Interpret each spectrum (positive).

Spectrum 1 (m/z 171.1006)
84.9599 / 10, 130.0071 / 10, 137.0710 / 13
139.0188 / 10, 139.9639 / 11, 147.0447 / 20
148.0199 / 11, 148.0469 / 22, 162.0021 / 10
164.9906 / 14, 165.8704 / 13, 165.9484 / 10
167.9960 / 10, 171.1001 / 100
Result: Ion formula C9H15O3+; adduct and structure open. This scan alone may not settle the call. Much of the strong signal is not assigned to this ion. Observed at 94 s.

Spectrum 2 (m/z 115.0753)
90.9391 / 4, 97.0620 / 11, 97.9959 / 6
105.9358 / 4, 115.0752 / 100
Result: Likely formula C6H10O2 ([M+H]+, ion C6H11O2+). Observed at 89 s.

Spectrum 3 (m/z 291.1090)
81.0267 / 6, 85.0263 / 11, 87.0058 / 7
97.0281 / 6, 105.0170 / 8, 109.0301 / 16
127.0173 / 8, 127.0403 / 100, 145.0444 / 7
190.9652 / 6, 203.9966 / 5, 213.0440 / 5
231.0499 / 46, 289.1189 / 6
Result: Ion formula C12H19O8+; adduct and structure open. This scan alone may not settle the call. Observed at 82 s.

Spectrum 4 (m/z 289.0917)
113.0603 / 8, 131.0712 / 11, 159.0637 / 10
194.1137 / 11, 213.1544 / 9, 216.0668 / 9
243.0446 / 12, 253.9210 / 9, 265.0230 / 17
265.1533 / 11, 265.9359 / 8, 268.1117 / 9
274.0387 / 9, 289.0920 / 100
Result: Mass differences fit C6H8O6 to 113.0603. Formula: undetermined. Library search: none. Observed at 72 s.

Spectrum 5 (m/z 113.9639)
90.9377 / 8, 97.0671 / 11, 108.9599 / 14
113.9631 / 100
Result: Likely iron adduct ion: FeC2H4NO+. This scan alone may not settle the call. Confidence 0.94. Observed at 96 s.

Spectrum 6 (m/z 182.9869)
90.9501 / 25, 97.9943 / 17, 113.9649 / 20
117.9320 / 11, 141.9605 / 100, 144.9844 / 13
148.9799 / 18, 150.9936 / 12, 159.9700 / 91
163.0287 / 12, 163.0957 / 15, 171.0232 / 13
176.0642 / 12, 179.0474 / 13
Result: Tentative composition C9H4NaOS+. This scan alone may not settle the call. Much of the strong signal is not assigned to this ion. Observed at 87 s.

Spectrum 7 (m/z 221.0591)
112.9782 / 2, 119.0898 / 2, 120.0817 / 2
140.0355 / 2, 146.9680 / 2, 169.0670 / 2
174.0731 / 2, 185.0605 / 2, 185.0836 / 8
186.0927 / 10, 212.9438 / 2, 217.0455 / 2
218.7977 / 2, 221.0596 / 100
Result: Ion formula C10H10ClN4+; adduct and structure open. This scan alone may not settle the call. Observed at 76 s.

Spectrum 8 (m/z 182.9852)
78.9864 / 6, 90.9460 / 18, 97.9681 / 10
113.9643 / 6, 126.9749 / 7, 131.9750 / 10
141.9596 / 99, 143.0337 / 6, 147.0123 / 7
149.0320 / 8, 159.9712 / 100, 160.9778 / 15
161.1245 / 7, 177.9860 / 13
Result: Likely inorganic or metal-containing ion. This scan alone may not settle the call. Confidence 0.78. Observed at 54 s.

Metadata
Species: Citrus medica
Acquired on: maXis 4G
Sample metadata: extract: ethanol; strain: Citron; material: leaf
Study: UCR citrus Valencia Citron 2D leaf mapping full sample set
